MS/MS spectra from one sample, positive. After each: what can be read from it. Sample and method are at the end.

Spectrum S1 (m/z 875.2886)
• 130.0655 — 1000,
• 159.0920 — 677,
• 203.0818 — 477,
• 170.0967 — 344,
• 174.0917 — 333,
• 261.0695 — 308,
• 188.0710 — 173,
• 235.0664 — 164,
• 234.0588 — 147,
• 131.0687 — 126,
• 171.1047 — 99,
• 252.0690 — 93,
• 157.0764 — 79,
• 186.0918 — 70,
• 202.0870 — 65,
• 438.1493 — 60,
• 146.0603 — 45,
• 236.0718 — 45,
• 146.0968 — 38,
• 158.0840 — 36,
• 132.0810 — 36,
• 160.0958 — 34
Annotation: Best ion formula, uncertain: C46H47N6O8S2+. Another ion of the same compound would help confirm this. Retention 1107 s.
Peaks: m/z 235.0664 C10H11N4OS+; m/z 234.0588 C12H12NO2S+; m/z 203.0818 C11H11N2O2+; m/z 202.0870 C12H12NO2+; m/z 188.0710 C11H10NO2+; m/z 186.0918 C12H12NO+; m/z 159.0920 C10H11N2+; m/z 157.0764 C10H9N2+; m/z 146.0603 C9H8NO+; m/z 130.0655 C9H8N+

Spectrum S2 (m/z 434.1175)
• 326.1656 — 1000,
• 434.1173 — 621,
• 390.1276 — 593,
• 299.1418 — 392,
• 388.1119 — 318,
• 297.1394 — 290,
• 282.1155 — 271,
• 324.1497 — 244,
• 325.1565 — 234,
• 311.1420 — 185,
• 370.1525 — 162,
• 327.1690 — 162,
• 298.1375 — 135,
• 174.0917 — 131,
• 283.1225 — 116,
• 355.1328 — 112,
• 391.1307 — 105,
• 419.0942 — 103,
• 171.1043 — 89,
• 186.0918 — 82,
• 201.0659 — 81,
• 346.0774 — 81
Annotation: Ranked ion formulas (unconfirmed): C23H20N3O4S+ (score 0.70, explains 76%). The first would be C23H19N3O4S as [M+H]+. Under C23H20N3O4S+: fragment formulas: 390.1276 C22H20N3O2S+, 388.1119 C22H18N3O2S+, 326.1656 C22H20N3+, 297.1394 C21H17N2+, 186.0918 C12H12NO+. Retention 1107 s.

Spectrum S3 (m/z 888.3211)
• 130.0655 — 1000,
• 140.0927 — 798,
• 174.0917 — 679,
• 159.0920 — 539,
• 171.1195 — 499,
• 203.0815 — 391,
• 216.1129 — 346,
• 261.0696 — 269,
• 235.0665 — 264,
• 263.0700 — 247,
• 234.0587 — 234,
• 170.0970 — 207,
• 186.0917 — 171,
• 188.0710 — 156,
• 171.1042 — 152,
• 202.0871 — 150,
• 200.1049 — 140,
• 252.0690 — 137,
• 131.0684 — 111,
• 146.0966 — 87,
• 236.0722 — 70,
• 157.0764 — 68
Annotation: Small ions: 159.0920 C10H11N2+, 157.0764 C10H9N2+, 146.0966 C10H12N+, 130.0655 C9H8N+. Retention 1108 s.

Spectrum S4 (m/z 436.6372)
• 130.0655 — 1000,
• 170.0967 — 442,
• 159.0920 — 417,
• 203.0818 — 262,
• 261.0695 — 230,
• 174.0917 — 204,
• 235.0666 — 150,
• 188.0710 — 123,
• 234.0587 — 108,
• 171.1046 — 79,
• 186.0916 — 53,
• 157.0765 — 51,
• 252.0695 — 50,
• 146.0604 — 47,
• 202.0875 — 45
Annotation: Small ions: 159.0920 C10H11N2+, 157.0765 C10H9N2+, 130.0655 C9H8N+. Retention 1108 s.

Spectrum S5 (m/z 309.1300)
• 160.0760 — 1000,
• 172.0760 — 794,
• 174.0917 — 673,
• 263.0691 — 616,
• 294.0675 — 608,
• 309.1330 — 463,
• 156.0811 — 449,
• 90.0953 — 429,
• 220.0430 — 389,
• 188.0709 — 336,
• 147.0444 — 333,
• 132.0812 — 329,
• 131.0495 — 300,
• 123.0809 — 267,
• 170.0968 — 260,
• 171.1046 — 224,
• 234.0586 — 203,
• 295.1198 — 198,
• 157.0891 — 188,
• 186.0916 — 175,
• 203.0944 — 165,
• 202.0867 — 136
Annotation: Small ions: 123.0809 C8H11O+. Retention 1108 s.

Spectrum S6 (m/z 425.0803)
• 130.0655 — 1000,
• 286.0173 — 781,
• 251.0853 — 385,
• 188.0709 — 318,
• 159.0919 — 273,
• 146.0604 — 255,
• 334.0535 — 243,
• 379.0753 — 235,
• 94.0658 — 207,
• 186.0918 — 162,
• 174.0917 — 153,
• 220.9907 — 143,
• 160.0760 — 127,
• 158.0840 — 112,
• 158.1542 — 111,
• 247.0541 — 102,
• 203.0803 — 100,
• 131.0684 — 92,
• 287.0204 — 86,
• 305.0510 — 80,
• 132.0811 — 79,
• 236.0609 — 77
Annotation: Losses from the precursor: CH2O2 to 379.0753. Ranked ion formulas (unconfirmed): C21H17N2O6S+ (score 0.66, explains 90%); C13H21N4O8S2+ (score 0.23, explains 94%). The first would be C21H16N2O6S as [M+H]+. Under C21H17N2O6S+: peaks explained: 379.0753 C20H15N2O4S+, 334.0535 C19H12NO3S+, 286.0173 C14H8NO4S+, 247.0541 C12H11N2O2S+, 188.0709 C11H10NO2+, 186.0918 C12H12NO+, 160.0760 C10H10NO+, 159.0919 C10H11N2+, 146.0604 C9H8NO+, 132.0811 C9H10N+, 130.0655 C9H8N+, 94.0658 C6H8N+. Retention 1108 s.

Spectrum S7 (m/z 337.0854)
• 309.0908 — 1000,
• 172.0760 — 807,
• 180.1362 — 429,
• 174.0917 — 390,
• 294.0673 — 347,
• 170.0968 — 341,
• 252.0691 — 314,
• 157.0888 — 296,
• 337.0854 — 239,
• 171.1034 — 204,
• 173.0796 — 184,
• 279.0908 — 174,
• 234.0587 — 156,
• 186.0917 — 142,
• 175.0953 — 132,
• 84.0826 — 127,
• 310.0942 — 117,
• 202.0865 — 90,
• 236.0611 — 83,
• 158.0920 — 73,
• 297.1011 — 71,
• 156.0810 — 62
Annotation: Losses from the precursor: CO to 309.0908. Small ions: 156.0810 C11H10N+. Retention 1108 s.

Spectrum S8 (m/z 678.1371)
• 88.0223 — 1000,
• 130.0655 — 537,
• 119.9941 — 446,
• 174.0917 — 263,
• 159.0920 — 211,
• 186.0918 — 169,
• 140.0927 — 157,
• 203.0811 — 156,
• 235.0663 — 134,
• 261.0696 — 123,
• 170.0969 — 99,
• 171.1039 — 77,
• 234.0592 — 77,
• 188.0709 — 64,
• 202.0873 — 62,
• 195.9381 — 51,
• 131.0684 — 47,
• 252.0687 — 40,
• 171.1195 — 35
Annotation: Small ions: 159.0920 C10H11N2+, 130.0655 C9H8N+. Retention 1109 s.

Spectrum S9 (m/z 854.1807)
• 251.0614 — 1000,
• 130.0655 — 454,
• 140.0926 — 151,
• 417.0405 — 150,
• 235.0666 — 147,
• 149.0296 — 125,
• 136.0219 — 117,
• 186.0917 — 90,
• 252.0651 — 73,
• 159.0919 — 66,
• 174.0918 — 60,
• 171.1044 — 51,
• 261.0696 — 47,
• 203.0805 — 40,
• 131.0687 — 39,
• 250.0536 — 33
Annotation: Small ions: 159.0919 C10H11N2+, 130.0655 C9H8N+. Retention 1109 s.

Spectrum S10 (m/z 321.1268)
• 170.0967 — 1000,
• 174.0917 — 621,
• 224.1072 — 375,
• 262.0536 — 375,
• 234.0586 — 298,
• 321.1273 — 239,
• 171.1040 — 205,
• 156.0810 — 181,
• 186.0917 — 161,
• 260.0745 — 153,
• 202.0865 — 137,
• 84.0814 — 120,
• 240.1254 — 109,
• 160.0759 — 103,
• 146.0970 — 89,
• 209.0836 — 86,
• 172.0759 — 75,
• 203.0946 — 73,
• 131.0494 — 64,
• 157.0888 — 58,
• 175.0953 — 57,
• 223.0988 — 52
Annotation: C16H21N2O3S+; most likely C16H20N2O3S as [M+H]+. No structure assigned. Retention 1109 s.
Peaks: m/z 321.1273 C16H21N2O3S+ precursor; m/z 262.0536 C13H12NO3S+ loss of C3H9N; m/z 260.0745 C14H14NO2S+ loss of C2H7NO; m/z 234.0586 C12H12NO2S+ loss of C4H9NO; m/z 224.1072 C15H14NO+ loss of CH7NO2S; m/z 202.0865 C12H12NO2+ loss of C4H9NOS; m/z 186.0917 C12H12NO+ loss of C4H9NO2S; m/z 172.0759 C11H10NO+ loss of C5H11NO2S; m/z 160.0759 C10H10NO+ loss of C6H11NO2S; m/z 156.0810 C11H10N+ loss of C5H11NO3S; m/z 146.0970 C10H12N+ loss of C6H9NO3S; m/z 131.0494 C9H7O+ loss of C7H14N2O2S; m/z 84.0814 C5H10N+

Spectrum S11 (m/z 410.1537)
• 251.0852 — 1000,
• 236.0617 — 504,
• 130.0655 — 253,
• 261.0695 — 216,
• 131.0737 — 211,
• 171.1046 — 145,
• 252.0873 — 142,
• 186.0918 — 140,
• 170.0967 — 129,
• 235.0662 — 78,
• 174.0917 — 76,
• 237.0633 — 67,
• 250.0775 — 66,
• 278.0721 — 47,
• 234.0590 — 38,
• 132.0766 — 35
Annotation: Small ions: 130.0655 C9H8N+. Retention 1109 s.

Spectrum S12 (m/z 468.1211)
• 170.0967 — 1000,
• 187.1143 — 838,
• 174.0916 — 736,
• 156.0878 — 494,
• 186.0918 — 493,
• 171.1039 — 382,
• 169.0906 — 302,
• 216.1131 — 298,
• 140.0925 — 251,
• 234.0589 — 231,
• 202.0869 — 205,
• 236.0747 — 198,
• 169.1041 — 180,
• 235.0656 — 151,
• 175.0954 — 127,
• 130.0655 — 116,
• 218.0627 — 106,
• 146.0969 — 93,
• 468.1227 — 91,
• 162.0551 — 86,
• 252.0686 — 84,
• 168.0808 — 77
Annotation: Small ions: 146.0969 C10H12N+, 130.0655 C9H8N+. Retention 1109 s.

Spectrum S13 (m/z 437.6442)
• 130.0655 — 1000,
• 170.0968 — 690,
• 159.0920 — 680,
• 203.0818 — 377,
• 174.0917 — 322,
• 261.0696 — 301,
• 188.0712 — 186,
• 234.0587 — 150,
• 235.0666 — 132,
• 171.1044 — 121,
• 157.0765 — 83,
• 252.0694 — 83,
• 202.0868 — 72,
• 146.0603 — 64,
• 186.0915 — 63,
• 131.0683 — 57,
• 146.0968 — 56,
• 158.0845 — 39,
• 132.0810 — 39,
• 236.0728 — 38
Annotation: Small ions: 159.0920 C10H11N2+, 157.0765 C10H9N2+, 146.0968 C10H12N+, 130.0655 C9H8N+. Retention 1110 s.

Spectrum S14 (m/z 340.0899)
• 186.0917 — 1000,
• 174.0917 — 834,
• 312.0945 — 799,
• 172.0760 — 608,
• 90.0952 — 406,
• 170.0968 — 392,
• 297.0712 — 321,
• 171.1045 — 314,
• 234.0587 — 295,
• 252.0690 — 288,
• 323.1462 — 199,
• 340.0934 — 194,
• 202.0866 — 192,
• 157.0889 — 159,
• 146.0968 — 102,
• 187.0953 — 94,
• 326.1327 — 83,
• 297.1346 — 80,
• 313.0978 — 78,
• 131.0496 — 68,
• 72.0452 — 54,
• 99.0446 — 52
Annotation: Small ions: 146.0968 C10H12N+, 99.0446 C5H7O2+, 72.0452 C3H6NO+. Retention 1110 s.

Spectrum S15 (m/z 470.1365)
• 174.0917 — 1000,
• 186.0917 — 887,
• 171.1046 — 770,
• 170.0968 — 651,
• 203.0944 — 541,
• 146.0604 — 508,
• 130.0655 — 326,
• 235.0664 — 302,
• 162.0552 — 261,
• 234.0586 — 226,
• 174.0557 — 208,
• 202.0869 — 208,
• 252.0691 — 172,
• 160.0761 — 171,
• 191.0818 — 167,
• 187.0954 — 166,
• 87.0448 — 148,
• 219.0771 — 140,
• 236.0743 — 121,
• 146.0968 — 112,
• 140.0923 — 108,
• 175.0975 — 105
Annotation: Small ions: 146.0968 C10H12N+, 130.0655 C9H8N+, 87.0448 C4H7O2+. Ranked ion formulas (unconfirmed): C21H25N3NaO6S+ (score 0.17, explains 100%). Retention 1110 s.

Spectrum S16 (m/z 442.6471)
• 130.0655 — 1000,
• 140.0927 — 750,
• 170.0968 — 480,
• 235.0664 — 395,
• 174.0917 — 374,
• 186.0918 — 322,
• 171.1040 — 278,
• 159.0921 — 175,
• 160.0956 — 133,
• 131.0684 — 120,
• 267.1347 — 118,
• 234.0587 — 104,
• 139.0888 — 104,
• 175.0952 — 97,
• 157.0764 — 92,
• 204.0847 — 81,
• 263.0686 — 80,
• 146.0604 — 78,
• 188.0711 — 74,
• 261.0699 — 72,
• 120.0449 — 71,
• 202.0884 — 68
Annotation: Small ions: 159.0921 C10H11N2+, 157.0764 C10H9N2+, 130.0655 C9H8N+. Retention 1110 s.

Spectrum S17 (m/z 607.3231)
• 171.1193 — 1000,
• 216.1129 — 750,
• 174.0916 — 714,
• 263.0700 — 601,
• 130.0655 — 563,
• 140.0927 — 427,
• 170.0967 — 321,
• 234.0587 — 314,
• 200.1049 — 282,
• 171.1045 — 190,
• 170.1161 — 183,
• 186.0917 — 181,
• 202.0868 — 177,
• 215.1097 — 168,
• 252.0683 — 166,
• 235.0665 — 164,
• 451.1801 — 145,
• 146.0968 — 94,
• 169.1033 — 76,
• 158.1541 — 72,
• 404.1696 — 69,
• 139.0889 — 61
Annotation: Small ions: 146.0968 C10H12N+, 130.0655 C9H8N+. Retention 1111 s.

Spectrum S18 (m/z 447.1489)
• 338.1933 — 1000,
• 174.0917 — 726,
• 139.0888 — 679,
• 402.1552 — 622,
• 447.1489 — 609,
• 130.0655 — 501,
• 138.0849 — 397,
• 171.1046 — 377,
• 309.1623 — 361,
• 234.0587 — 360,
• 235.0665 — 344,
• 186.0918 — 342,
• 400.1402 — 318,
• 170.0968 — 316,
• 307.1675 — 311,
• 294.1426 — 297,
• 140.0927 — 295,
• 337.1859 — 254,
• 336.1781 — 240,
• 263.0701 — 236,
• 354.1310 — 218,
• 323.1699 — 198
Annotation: Small ions: 130.0655 C9H8N+. Retention 1111 s.

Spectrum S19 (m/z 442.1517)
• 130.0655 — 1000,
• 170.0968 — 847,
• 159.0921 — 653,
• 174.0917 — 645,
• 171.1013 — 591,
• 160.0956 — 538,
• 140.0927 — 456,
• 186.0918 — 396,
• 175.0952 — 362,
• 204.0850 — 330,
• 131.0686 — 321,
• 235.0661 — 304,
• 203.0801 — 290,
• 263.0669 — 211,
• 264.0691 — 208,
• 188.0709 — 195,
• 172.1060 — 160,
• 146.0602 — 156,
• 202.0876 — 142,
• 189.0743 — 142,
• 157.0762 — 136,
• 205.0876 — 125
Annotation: Small ions: 159.0921 C10H11N2+, 157.0762 C10H9N2+, 130.0655 C9H8N+. Retention 1111 s.

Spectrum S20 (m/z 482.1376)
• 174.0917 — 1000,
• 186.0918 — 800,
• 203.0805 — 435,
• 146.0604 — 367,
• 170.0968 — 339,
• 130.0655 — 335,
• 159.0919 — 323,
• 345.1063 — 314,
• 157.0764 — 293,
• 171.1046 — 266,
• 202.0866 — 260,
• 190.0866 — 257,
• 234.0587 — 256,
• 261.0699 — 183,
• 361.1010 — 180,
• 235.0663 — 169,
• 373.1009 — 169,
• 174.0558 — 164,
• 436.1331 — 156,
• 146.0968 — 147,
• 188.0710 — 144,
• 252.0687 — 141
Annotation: Losses from the precursor: CH2O2 to 436.1331. Small ions: 159.0919 C10H11N2+, 157.0764 C10H9N2+, 146.0968 C10H12N+, 130.0655 C9H8N+. Ranked ion formulas (unconfirmed): C15H24N5O13+ (score 0.15, explains 96%). Retention 1111 s.

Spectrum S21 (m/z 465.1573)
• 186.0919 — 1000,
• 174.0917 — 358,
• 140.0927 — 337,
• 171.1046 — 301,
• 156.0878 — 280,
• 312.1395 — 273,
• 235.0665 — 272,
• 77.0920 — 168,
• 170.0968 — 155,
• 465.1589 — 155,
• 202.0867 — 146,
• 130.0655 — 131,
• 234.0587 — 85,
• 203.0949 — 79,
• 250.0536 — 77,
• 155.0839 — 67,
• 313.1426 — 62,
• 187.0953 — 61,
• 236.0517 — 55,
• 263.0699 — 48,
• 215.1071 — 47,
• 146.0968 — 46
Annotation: Small ions: 130.0655 C9H8N+. Retention 1111 s.

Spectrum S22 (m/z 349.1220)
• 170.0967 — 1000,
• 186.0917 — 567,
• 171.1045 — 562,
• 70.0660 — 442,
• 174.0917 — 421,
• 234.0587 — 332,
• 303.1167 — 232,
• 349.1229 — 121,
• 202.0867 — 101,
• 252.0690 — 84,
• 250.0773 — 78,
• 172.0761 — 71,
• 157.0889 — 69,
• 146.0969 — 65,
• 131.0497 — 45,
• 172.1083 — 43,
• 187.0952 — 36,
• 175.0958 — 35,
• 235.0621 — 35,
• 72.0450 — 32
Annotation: [M+H]+ of C17H20N2O4S; a weak lead is CN(C)c1cccc2c(S(=O)(=O)N3CCCC3C(=O)O)cccc12 or something close to it. Likely class: Naphthalenes. Retention 1112 s.
Structure candidates for C17H20N2O4S [M+H]+, most likely first: CN(C)c1cccc2c(S(=O)(=O)N3CCCC3C(=O)O)cccc12 (0.36); other (0.64)
Peaks: m/z 349.1229 C17H21N2O4S+ precursor; m/z 303.1167 C16H19N2O2S+ loss of CH2O2; m/z 234.0587 C12H12NO2S+ loss of C5H9NO2; m/z 202.0867 C12H12NO2+ loss of C5H9NO2S; m/z 186.0917 C12H12NO+ loss of C5H9NO3S; m/z 172.0761 C11H10NO+ loss of C6H11NO3S; m/z 146.0969 C10H12N+; m/z 131.0497 C9H7O+; m/z 70.0660 C4H8N+

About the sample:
Source given for the study: environmental samples
Run details: material: fracking fluid; method: amino acid targeted analysis
Data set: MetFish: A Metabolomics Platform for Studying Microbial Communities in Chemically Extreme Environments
